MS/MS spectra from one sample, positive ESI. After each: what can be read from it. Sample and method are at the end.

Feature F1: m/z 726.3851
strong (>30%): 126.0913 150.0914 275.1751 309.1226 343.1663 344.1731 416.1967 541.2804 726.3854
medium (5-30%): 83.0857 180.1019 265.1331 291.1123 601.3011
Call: Ion formula probably C41H52N5O7+. Eluted at 4.3 min.
Peak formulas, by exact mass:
  m/z 726.3854 C41H52N5O7+ (precursor)
  m/z 601.3011 C34H41N4O6+ (C7H11NO lost)
  m/z 541.2804 C32H37N4O4+ (C9H15NO3 lost)
  m/z 416.1967 C25H26N3O3+
  m/z 343.1663 C19H23N2O4+
  m/z 309.1226 C18H17N2O3+
  m/z 291.1123 C18H15N2O2+
  m/z 275.1751 C16H23N2O2+
  m/z 265.1331 C17H17N2O+
  m/z 180.1019 C10H14NO2+
  m/z 150.0914 C9H12NO+
  m/z 126.0913 C7H12NO+
  m/z 83.0857 C6H11+

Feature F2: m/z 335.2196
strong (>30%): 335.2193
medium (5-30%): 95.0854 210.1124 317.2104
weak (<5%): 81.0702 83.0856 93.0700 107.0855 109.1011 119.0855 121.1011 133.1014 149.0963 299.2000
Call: Ion formula C18H32NaO4+; adduct and structure open. Another ion of the same compound would help confirm this. Eluted at 4.3 min.
Peak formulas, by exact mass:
  m/z 335.2193 C18H32NaO4+ (precursor)
  m/z 317.2104 C18H30NaO3+ (H2O lost)
  m/z 149.0963 C10H13O+ (C8H19NaO3 lost)
  m/z 133.1014 C10H13+
  m/z 119.0855 C9H11+
  m/z 109.1011 C8H13+
  m/z 107.0855 C8H11+
  m/z 95.0854 C7H11+
  m/z 93.0700 C7H9+
  m/z 83.0856 C6H11+
  m/z 81.0702 C6H9+

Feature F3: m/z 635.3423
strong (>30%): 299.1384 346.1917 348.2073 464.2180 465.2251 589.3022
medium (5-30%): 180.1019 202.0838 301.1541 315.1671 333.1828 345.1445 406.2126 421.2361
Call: Losses from the precursor: C2H6O to 589.3022. Ranked ion formulas (unconfirmed): C35H47N4O7+ 0.12. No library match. Eluted at 4.2 min.

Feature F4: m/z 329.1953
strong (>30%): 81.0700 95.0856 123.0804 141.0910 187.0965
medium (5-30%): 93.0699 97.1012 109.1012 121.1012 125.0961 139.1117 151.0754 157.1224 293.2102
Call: Likely formula C17H28O6 ([M+H]+, ion C17H29O6+). Eluted at 4.1 min.
Peak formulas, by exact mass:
  m/z 187.0965 C9H15O4+ (C8H14O2 lost)
  m/z 157.1224 C9H17O2+ (C8H12O4 lost)
  m/z 151.0754 C9H11O2+ (C8H18O4 lost)
  m/z 141.0910 C8H13O2+ (C9H16O4 lost)
  m/z 139.1117 C9H15O+ (C8H14O5 lost)
  m/z 123.0804 C8H11O+
  m/z 109.1012 C8H13+
  m/z 97.1012 C7H13+
  m/z 95.0856 C7H11+
  m/z 93.0699 C7H9+
  m/z 81.0700 C6H9+

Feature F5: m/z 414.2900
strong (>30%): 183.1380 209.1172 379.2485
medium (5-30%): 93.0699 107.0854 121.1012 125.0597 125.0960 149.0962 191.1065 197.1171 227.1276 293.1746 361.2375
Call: Low-mass fragments fit 107.0854 C8H11+, 93.0699 C7H9+. Formula: undetermined. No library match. Eluted at 4.3 min.

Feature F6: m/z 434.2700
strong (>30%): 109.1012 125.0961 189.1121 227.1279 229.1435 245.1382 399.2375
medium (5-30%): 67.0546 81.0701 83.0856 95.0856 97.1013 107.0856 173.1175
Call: Low-mass fragments fit 109.1012 C8H13+, 107.0856 C8H11+, 97.1013 C7H13+, 95.0856 C7H11+, 83.0856 C6H11+, 81.0701 C6H9+, 67.0546 C5H7+. Formula: undetermined. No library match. Eluted at 4.2 min.

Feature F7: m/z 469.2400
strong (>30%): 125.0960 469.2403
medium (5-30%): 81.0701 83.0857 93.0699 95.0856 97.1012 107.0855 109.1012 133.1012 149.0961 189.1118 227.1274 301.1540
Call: Likely formula C22H38O9 ([M+Na]+, ion C22H38NaO9+). A better scan would help confirm this. Eluted at 4.2 min.
Peak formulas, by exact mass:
  m/z 469.2403 C22H38NaO9+ (precursor)
  m/z 227.1274 C12H19O4+
  m/z 189.1118 C9H17O4+
  m/z 149.0961 C10H13O+
  m/z 133.1012 C10H13+
  m/z 109.1012 C8H13+
  m/z 107.0855 C8H11+
  m/z 97.1012 C7H13+
  m/z 95.0856 C7H11+
  m/z 93.0699 C7H9+
  m/z 83.0857 C6H11+
  m/z 81.0701 C6H9+

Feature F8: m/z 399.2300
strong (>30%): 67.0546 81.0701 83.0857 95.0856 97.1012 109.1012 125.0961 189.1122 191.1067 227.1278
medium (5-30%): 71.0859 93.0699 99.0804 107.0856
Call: Low-mass fragments fit 109.1012 C8H13+, 107.0856 C8H11+, 97.1012 C7H13+, 95.0856 C7H11+, 93.0699 C7H9+, 83.0857 C6H11+, 81.0701 C6H9+, 71.0859 C5H11+, 67.0546 C5H7+. Ranked ion formulas (unconfirmed): C20H35N2O4S+ 0.19. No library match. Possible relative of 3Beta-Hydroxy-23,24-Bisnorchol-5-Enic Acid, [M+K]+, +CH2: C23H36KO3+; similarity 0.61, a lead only. Eluted at 4.2 min.

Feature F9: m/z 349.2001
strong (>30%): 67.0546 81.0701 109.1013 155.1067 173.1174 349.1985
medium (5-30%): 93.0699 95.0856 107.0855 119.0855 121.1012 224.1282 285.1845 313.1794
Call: Ion formula probably C18H30NaO5+. Eluted at 4.2 min.
Peak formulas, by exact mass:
  m/z 349.1985 C18H30NaO5+ (precursor)
  m/z 285.1845 C17H26NaO2+ (CH2O2 + H2O lost)
  m/z 173.1174 C9H17O3+ (C9H13NaO2 lost)
  m/z 155.1067 C9H15O2+ (C9H15NaO3 lost)
  m/z 119.0855 C9H11+
  m/z 109.1013 C8H13+
  m/z 107.0855 C8H11+
  m/z 95.0856 C7H11+
  m/z 93.0699 C7H9+
  m/z 81.0701 C6H9+
  m/z 67.0546 C5H7+

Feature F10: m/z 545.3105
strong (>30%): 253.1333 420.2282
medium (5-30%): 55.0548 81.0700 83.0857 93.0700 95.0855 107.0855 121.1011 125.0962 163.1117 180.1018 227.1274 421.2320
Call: Low-mass fragments fit 107.0855 C8H11+, 95.0855 C7H11+, 93.0700 C7H9+, 83.0857 C6H11+, 81.0700 C6H9+, 55.0548 C4H7+. Formula: undetermined. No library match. Eluted at 4.3 min.

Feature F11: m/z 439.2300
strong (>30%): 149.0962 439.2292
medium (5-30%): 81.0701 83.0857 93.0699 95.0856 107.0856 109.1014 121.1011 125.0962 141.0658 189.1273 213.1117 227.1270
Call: Ion formula probably C21H36NaO8+. A better scan would help confirm this. Eluted at 4.1 min.
Peak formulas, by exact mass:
  m/z 439.2292 C21H36NaO8+ (precursor)
  m/z 213.1117 C11H17O4+
  m/z 189.1273 C13H17O+
  m/z 149.0962 C10H13O+
  m/z 109.1014 C8H13+
  m/z 107.0856 C8H11+
  m/z 95.0856 C7H11+
  m/z 93.0699 C7H9+
  m/z 83.0857 C6H11+
  m/z 81.0701 C6H9+

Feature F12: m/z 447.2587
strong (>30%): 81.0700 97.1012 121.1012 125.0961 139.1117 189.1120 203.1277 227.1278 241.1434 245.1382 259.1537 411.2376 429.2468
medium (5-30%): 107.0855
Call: Ion formula probably C22H39O9+. Eluted at 4.2 min.
Peak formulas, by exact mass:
  m/z 429.2468 C22H37O8+ (H2O lost)
  m/z 411.2376 C22H35O7+ (2 H2O lost)
  m/z 259.1537 C13H23O5+ (C9H16O4 lost)
  m/z 245.1382 C12H21O5+
  m/z 241.1434 C13H21O4+
  m/z 227.1278 C12H19O4+
  m/z 203.1277 C10H19O4+
  m/z 189.1120 C9H17O4+
  m/z 139.1117 C9H15O+
  m/z 107.0855 C8H11+
  m/z 97.1012 C7H13+
  m/z 81.0700 C6H9+

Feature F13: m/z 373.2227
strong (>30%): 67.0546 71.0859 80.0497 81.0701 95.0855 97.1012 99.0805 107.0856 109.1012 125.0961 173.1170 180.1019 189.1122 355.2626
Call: Likely formula C19H32O7 ([M+H]+, ion C19H33O7+). A better scan would help confirm this. Eluted at 4.3 min.
Peak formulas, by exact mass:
  m/z 189.1122 C9H17O4+ (C10H16O3 lost)
  m/z 173.1170 C9H17O3+
  m/z 109.1012 C8H13+
  m/z 107.0856 C8H11+
  m/z 99.0805 C6H11O+
  m/z 97.1012 C7H13+
  m/z 95.0855 C7H11+
  m/z 81.0701 C6H9+
  m/z 71.0859 C5H11+
  m/z 67.0546 C5H7+

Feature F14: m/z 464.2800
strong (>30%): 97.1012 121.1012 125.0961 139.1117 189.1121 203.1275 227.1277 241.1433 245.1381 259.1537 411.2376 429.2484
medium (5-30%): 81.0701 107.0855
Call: Low-mass fragments fit 107.0855 C8H11+, 97.1012 C7H13+, 81.0701 C6H9+. Formula: undetermined. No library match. Eluted at 4.3 min.

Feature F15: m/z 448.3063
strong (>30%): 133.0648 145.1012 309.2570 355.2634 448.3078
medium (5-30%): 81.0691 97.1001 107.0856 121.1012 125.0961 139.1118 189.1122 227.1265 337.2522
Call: Ion formula C26H42NO5+; adduct and structure open. A better scan would help confirm this. Eluted at 4.2 min.
Peak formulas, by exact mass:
  m/z 448.3078 C26H42NO5+ (precursor)
  m/z 355.2634 C24H35O2+ (C2H7NO3 lost)
  m/z 337.2522 C24H33O+ (C2H9NO4 lost)
  m/z 309.2570 C23H33+ (C3H9NO5 lost)
  m/z 227.1265 C12H19O4+
  m/z 189.1122 C9H17O4+
  m/z 145.1012 C11H13+
  m/z 139.1118 C9H15O+
  m/z 133.0648 C9H9O+
  m/z 107.0856 C8H11+
  m/z 97.1001 C7H13+
  m/z 81.0691 C6H9+

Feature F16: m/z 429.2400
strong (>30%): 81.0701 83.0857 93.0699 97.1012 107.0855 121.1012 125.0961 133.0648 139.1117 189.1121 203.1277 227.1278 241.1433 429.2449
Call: Low-mass fragments fit 107.0855 C8H11+, 97.1012 C7H13+, 93.0699 C7H9+, 83.0857 C6H11+, 81.0701 C6H9+. Ranked ion formulas (unconfirmed): C22H38O6P+ 0.37. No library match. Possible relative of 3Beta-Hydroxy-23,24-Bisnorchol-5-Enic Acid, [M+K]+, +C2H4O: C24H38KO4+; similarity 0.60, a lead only. Eluted at 4.2 min.

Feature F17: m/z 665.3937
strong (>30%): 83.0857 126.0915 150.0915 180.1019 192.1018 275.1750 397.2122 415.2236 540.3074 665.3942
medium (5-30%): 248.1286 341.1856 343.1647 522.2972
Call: Low-mass fragments fit 83.0857 C6H11+. Formula: undetermined. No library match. Eluted at 4.1 min.

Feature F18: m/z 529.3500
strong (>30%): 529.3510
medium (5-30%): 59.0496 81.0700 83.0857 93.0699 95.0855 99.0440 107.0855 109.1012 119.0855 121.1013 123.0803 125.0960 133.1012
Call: Low-mass fragments fit 133.1012 C10H13+, 119.0855 C9H11+, 109.1012 C8H13+, 107.0855 C8H11+, 95.0855 C7H11+, 93.0699 C7H9+, 83.0857 C6H11+, 81.0700 C6H9+, 59.0496 C3H7O+. Ranked ion formulas (unconfirmed): C32H49O6+ 0.44. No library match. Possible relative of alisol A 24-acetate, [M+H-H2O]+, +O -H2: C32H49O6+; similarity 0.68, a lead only. Eluted at 4.3 min.

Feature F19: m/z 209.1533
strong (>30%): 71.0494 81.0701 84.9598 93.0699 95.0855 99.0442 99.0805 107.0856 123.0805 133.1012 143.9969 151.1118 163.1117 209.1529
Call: Likely formula C13H20O2 ([M+H]+, ion C13H21O2+). Eluted at 4.2 min.
Peak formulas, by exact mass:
  m/z 209.1529 C13H21O2+ (precursor)
  m/z 163.1117 C11H15O+ (C2H6O lost)
  m/z 151.1118 C10H15O+ (C3H6O lost)
  m/z 133.1012 C10H13+ (C3H8O2 lost)
  m/z 123.0805 C8H11O+ (C5H10O lost)
  m/z 107.0856 C8H11+ (C5H10O2 lost)
  m/z 99.0805 C6H11O+ (C7H10O lost)
  m/z 99.0442 C5H7O2+ (C8H14 lost)
  m/z 95.0855 C7H11+ (C6H10O2 lost)
  m/z 93.0699 C7H9+ (C6H12O2 lost)
  m/z 81.0701 C6H9+ (C7H12O2 lost)
  m/z 71.0494 C4H7O+ (C9H14O lost)
Chance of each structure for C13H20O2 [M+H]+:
  0.10 CC(=O)C=CC12OC1(C)CCCC2(C)C
  0.06 CC(=O)C=CC1C(C)=CC(O)CC1(C)C
  0.84 other

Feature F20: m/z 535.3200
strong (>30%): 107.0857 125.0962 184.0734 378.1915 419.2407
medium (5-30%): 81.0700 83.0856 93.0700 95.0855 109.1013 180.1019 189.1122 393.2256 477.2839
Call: Low-mass fragments fit 109.1013 C8H13+, 107.0857 C8H11+, 95.0855 C7H11+, 93.0700 C7H9+, 83.0856 C6H11+, 81.0700 C6H9+. Formula: undetermined. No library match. Eluted at 4.2 min.

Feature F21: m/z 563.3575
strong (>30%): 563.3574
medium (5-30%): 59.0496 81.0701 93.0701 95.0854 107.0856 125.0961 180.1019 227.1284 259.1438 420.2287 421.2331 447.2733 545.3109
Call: Low-mass fragments fit 107.0856 C8H11+, 95.0854 C7H11+, 93.0701 C7H9+, 81.0701 C6H9+, 59.0496 C3H7O+. Formula: undetermined. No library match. Eluted at 4.3 min.

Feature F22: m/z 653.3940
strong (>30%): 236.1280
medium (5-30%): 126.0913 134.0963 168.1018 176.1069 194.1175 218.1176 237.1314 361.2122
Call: Ion formula probably C28H61O16+. Another ion of the same compound would help confirm this. Much of the strong signal is not assigned to this ion. Eluted at 4.2 min.

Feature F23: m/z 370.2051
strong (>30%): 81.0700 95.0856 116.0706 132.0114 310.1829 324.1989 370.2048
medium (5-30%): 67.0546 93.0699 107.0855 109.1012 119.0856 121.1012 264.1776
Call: Likely formula C19H31NO4S ([M+H]+, ion C19H32NO4S+). Eluted at 4.3 min.
Peak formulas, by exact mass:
  m/z 370.2048 C19H32NO4S+ (precursor)
  m/z 324.1989 C18H30NO2S+ (CH2O2 lost)
  m/z 310.1829 C17H28NO2S+ (C2H4O2 lost)
  m/z 264.1776 C16H26NS+ (C3H6O4 lost)
  m/z 132.0114 C4H6NO2S+
  m/z 119.0856 C9H11+
  m/z 116.0706 C5H10NO2+
  m/z 109.1012 C8H13+
  m/z 107.0855 C8H11+
  m/z 95.0856 C7H11+
  m/z 93.0699 C7H9+
  m/z 81.0700 C6H9+
  m/z 67.0546 C5H7+

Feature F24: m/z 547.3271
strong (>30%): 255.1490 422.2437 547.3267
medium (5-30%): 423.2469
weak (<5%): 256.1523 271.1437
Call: Likely formula C32H42N4O4 ([M+H]+, ion C32H43N4O4+). Likely class: Tetrapyrroles and derivatives. Eluted at 4.2 min.
Peak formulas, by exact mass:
  m/z 547.3267 C32H43N4O4+ (precursor)
  m/z 422.2437 C25H32N3O3+ (C7H11NO lost)
  m/z 271.1437 C16H19N2O2+
  m/z 255.1490 C16H19N2O+

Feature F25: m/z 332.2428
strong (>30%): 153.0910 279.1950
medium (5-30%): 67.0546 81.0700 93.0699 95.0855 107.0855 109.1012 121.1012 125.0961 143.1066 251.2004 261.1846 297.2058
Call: Tentatively 5-oxoheptadecanedioic acid, O=C(O)CCCCCCCCCCCC(=O)CCCC(=O)O or a related isomer (C17H30O5, [M+NH4]+). Eluted at 4.3 min.
Peak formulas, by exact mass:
  m/z 297.2058 C17H29O4+ (H2O + NH3 lost)
  m/z 279.1950 C17H27O3+ (2 H2O + NH3 lost)
  m/z 261.1846 C17H25O2+ (H9NO3 lost)
  m/z 251.2004 C16H27O2+ (CH7NO3 lost)
  m/z 153.0910 C9H13O2+ (C8H21NO3 lost)
  m/z 143.1066 C8H15O2+ (C9H19NO3 lost)
  m/z 109.1012 C8H13+
  m/z 107.0855 C8H11+
  m/z 95.0855 C7H11+
  m/z 93.0699 C7H9+
  m/z 81.0700 C6H9+
  m/z 67.0546 C5H7+
Chance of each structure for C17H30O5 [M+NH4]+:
  0.30 9-oxoheptadecanedioic acid, O=C(O)CCCCCCCC(=O)CCCCCCCC(=O)O
  0.04 5-oxoheptadecanedioic acid, O=C(O)CCCCCCCCCCCC(=O)CCCC(=O)O
  0.03 6-oxoheptadecanedioic acid, O=C(O)CCCCCCCCCCC(=O)CCCCC(=O)O
  0.63 other

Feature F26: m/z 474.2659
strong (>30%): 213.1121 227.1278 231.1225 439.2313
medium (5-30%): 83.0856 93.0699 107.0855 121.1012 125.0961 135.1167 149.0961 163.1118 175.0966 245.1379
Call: Losses from the precursor: H2O + NH3 to 439.2313. Low-mass fragments fit 135.1167 C10H15+, 107.0855 C8H11+, 93.0699 C7H9+, 83.0856 C6H11+. Ranked ion formulas (unconfirmed): C23H40NO9+ 0.16. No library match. Eluted at 4.2 min.

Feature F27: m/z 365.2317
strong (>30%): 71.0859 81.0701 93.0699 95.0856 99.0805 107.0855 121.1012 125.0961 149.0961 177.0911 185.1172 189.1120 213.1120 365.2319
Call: Ion formula probably C21H33O5+. Eluted at 4.1 min.
Peak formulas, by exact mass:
  m/z 365.2319 C21H33O5+ (precursor)
  m/z 213.1120 C11H17O4+ (C10H16O lost)
  m/z 189.1120 C9H17O4+ (C12H16O lost)
  m/z 185.1172 C10H17O3+ (C11H16O2 lost)
  m/z 177.0911 C11H13O2+ (C10H20O3 lost)
  m/z 149.0961 C10H13O+
  m/z 107.0855 C8H11+
  m/z 99.0805 C6H11O+
  m/z 95.0856 C7H11+
  m/z 93.0699 C7H9+
  m/z 81.0701 C6H9+
  m/z 71.0859 C5H11+
Chance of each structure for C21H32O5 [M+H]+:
  0.08 Pteridic acid A, CCC1C=CC2(OC1C)OC(C(C)C=CC=CC(=O)O)C(C)C(O)C2C
  0.04 Mycinamicin IV aglycone, CCC1OC(=O)C=CC(C)C(O)C(C)CC(C)C(=O)C=CC=CC1CO
  0.88 other

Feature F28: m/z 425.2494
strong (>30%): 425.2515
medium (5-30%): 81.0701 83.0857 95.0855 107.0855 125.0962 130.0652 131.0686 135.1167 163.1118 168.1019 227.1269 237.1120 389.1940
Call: Likely formula C21H38O7 ([M+Na]+, ion C21H38NaO7+). A better scan would help confirm this. Eluted at 4.2 min.
Peak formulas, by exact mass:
  m/z 425.2515 C21H38NaO7+ (precursor)
  m/z 163.1118 C11H15O+
  m/z 135.1167 C10H15+
  m/z 107.0855 C8H11+
  m/z 95.0855 C7H11+
  m/z 83.0857 C6H11+
  m/z 81.0701 C6H9+

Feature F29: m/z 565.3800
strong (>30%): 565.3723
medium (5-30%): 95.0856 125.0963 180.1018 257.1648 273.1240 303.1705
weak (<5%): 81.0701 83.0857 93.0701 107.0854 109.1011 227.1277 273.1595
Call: Low-mass fragments fit 109.1011 C8H13+, 107.0854 C8H11+, 95.0856 C7H11+, 93.0701 C7H9+, 83.0857 C6H11+, 81.0701 C6H9+. Formula: undetermined. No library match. Eluted at 4.2 min.

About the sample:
Sample origin: Homo sapiens
Instrument: Q Exactive
Material: feces
Method: C18 positive ESI, Q Exactive
Extract: ethanol-water (9:1)
Clinical group: healthy
Study: Amerindians UrbanizationGradient
